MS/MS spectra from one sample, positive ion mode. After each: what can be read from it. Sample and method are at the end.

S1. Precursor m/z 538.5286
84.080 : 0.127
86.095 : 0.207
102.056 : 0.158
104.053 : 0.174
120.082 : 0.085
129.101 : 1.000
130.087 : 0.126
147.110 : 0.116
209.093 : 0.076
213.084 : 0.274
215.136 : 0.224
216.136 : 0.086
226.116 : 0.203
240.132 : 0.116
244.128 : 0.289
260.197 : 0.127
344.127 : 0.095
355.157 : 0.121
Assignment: Small ions: 129.101 C6H13N2O+, 86.095 C5H12N+, 84.080 C5H10N+. Often a marker: 86.095 (leucine or isoleucine immonium); isomers are possible. Formula: undetermined. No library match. RT = 184 s

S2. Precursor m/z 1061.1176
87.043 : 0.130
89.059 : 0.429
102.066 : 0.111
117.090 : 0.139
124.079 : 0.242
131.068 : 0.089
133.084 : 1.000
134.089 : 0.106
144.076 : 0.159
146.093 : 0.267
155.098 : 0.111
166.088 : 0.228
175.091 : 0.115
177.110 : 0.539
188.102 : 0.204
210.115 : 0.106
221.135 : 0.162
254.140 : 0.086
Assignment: Small ions: 117.090 C6H13O2+, 89.059 C4H9O2+, 87.043 C4H7O2+. Often a marker: 89.059 (polyethylene glycol unit); isomers are possible. Formula: undetermined. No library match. RT = 296 s

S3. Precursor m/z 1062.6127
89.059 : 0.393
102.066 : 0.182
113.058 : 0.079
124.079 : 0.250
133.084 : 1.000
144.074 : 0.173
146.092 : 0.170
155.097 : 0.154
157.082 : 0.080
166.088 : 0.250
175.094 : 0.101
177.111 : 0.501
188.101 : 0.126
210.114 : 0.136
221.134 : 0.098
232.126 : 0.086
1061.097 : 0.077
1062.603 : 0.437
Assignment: Small ions: 89.059 C4H9O2+. Often a marker: 89.059 (polyethylene glycol unit); isomers are possible. Formula: undetermined. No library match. RT = 296 s

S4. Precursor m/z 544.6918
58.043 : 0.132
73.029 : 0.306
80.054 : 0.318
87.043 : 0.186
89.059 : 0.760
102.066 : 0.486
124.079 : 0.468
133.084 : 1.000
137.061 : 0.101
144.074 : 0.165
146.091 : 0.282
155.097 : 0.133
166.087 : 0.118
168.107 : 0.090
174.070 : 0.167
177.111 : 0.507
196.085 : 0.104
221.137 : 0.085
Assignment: Small ions: 89.059 C4H9O2+, 87.043 C4H7O2+. Often a marker: 89.059 (polyethylene glycol unit); isomers are possible. Formula: undetermined. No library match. RT = 297 s

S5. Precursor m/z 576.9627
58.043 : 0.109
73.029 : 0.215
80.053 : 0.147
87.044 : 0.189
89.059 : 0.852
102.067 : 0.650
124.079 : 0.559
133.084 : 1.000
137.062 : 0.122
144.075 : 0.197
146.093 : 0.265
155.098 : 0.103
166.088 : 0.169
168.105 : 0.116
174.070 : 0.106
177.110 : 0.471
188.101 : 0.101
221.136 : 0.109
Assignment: Small ions: 144.075 C5H10N3O2+, 89.059 C4H9O2+, 87.044 C4H7O2+. Often a marker: 89.059 (polyethylene glycol unit); isomers are possible. Formula: undetermined. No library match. RT = 299 s

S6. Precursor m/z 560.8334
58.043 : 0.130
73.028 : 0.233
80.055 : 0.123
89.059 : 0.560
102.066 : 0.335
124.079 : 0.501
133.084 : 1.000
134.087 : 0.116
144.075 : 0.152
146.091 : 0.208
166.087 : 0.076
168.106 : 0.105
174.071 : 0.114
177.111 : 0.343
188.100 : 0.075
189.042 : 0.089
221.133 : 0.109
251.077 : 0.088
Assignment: Small ions: 144.075 C5H10N3O2+, 89.059 C4H9O2+, 73.028 C3H5O2+. Often a marker: 89.059 (polyethylene glycol unit); isomers are possible. Formula: undetermined. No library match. RT = 299 s

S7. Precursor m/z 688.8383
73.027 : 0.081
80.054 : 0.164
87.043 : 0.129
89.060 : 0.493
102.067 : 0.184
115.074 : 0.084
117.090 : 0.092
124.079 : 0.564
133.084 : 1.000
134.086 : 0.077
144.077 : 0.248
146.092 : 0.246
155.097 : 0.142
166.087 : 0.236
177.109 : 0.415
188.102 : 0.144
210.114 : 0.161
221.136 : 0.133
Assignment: Small ions: 87.043 C4H7O2+, 73.027 C3H5O2+. Formula: undetermined. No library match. RT = 301 s

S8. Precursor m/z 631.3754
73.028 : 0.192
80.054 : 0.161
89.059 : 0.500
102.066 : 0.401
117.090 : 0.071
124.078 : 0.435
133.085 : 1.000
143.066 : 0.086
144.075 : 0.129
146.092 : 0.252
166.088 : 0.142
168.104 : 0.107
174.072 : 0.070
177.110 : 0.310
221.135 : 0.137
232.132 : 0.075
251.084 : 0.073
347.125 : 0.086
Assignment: Small ions: 144.075 C5H10N3O2+, 117.090 C6H13O2+, 89.059 C4H9O2+, 73.028 C3H5O2+. Often a marker: 89.059 (polyethylene glycol unit); isomers are possible. Formula: undetermined. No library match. RT = 305 s

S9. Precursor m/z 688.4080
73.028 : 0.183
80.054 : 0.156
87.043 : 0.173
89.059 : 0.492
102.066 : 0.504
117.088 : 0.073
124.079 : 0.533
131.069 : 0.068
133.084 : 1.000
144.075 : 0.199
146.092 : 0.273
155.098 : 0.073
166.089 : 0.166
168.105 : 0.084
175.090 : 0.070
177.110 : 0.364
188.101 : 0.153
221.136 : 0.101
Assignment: Small ions: 144.075 C5H10N3O2+, 131.069 C6H11O3+, 89.059 C4H9O2+, 87.043 C4H7O2+, 73.028 C3H5O2+. Often a marker: 89.059 (polyethylene glycol unit); isomers are possible. Formula: undetermined. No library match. RT = 307 s

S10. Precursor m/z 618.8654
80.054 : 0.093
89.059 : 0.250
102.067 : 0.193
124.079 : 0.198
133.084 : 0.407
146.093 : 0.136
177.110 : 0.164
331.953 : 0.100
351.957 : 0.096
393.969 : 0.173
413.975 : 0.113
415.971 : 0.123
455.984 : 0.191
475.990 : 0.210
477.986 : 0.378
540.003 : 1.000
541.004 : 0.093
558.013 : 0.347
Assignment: Small ions: 89.059 C4H9O2+. Often a marker: 89.059 (polyethylene glycol unit); isomers are possible. Formula: undetermined. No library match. RT = 307 s

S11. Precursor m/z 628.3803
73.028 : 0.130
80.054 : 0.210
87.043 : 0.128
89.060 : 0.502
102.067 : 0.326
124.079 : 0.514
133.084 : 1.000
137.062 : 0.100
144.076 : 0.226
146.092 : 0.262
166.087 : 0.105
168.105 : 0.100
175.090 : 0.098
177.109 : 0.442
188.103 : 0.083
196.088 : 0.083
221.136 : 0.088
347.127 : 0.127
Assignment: Small ions: 87.043 C4H7O2+, 73.028 C3H5O2+. Formula: undetermined. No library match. RT = 309 s

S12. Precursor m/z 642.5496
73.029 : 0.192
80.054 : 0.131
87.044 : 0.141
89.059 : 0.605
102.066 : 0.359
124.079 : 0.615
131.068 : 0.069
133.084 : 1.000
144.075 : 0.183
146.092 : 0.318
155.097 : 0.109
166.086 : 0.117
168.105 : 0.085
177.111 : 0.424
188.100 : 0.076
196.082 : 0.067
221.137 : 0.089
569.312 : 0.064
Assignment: Small ions: 89.059 C4H9O2+, 87.044 C4H7O2+. Often a marker: 89.059 (polyethylene glycol unit); isomers are possible. Formula: undetermined. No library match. RT = 310 s

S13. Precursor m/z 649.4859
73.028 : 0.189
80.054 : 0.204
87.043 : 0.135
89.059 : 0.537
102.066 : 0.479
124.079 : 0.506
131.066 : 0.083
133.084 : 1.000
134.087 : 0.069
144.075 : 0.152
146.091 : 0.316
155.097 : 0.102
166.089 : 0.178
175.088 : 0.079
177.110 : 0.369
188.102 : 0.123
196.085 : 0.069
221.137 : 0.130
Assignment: Small ions: 144.075 C5H10N3O2+, 89.059 C4H9O2+, 87.043 C4H7O2+, 73.028 C3H5O2+. Often a marker: 89.059 (polyethylene glycol unit); isomers are possible. Formula: undetermined. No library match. RT = 311 s

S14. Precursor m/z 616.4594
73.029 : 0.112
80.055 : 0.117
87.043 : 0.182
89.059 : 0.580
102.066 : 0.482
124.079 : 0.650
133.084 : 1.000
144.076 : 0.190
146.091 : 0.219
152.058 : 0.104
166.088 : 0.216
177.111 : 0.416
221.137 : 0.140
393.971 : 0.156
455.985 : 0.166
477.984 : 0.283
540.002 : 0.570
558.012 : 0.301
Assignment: Tentatively CCCCCCCCCCOCCOCCOCCOCCOCCOCCOCCOCCOCCOCCO or a related isomer (C30H62O11, [M+NH4]+). Some main peaks are unassigned, so the spectrum may be mixed. RT = 311 s

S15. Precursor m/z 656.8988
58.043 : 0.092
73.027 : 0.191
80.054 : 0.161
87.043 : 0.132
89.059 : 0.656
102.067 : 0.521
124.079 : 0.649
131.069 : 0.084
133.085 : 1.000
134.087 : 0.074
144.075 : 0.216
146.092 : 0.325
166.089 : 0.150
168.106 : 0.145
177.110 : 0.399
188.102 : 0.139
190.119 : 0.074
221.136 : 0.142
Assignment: Small ions: 144.075 C5H10N3O2+, 89.059 C4H9O2+, 87.043 C4H7O2+, 73.027 C3H5O2+. Often a marker: 89.059 (polyethylene glycol unit); isomers are possible. Formula: undetermined. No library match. RT = 311 s

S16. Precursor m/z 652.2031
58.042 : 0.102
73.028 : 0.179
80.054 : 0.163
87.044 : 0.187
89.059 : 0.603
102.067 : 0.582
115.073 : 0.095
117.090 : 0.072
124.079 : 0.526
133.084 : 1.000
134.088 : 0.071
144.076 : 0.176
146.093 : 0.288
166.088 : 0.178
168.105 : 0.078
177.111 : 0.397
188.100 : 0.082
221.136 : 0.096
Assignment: Small ions: 144.076 C5H10N3O2+, 89.059 C4H9O2+, 87.044 C4H7O2+, 73.028 C3H5O2+. Often a marker: 89.059 (polyethylene glycol unit); isomers are possible. Formula: undetermined. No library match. RT = 312 s

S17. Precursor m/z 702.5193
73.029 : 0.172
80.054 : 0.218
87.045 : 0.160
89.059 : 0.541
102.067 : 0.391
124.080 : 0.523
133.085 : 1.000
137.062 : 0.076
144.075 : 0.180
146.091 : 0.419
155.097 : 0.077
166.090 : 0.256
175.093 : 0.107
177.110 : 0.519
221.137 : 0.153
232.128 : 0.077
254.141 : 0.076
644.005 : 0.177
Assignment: Small ions: 144.075 C5H10N3O2+, 89.059 C4H9O2+. Often a marker: 89.059 (polyethylene glycol unit); isomers are possible. Formula: undetermined. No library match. RT = 312 s

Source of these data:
Source: Homo sapiens
Mass spectrometer: impact
Sample metadata: material: intestinal biopsy; clinical group: inflammatory bowel disease
Tags: IBD, Biopsy, GNPS, metabolomics
Accession: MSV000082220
